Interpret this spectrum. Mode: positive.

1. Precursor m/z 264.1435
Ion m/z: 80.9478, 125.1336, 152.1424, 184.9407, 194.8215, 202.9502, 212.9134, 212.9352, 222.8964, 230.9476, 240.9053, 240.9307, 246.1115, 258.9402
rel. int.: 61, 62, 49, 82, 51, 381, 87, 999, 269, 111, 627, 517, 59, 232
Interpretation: Likely inorganic or metal-containing ion. RT 0.5 min.
